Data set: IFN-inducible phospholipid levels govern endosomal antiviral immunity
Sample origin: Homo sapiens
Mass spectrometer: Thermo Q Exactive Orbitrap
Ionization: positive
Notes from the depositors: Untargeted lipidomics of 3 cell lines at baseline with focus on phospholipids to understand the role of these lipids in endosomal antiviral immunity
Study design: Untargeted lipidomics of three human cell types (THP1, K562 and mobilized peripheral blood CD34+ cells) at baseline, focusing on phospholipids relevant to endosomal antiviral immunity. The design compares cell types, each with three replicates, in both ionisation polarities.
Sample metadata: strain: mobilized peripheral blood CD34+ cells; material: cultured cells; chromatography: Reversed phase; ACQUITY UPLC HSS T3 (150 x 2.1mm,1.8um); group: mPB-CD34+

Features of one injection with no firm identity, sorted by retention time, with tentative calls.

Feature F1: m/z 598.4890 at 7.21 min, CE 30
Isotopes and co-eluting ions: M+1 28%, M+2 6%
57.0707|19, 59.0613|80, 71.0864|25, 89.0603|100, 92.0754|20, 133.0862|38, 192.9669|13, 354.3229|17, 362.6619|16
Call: Tentatively CCCCCCCCCCCCCCCOCCOCCOCCOCCOCCOCCOCCOCCO or a related isomer (C31H64O9, [M+NH4]+). Likely class: Organooxygen compounds. Estimated probability 0.51.
Chance of each structure for C31H64O9 [M+NH4]+: 37% CCCCCCCCCCCCCCCOCCOCCOCCOCCOCCOCCOCCOCCO; 3% CC(C)CCCC(C)CCCC(C)CCOCCOCCOCCOCCOCCOCCOCCOCCO; 60% other
Annotated peaks: 71.0864 C5H11+; 57.0707 C4H9+

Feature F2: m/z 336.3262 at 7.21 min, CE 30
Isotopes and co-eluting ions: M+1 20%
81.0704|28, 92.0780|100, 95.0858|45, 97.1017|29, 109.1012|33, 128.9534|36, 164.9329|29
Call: Best ion formula, uncertain: C22H42NO+. The call may need more than this one scan. Some main peaks are unassigned, so the spectrum may be mixed.

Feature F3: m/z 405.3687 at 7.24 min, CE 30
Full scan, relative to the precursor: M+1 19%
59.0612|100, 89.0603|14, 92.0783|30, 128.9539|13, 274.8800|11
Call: Small ions: 89.0603 C4H9O2+, 59.0612 C2H7N2+.
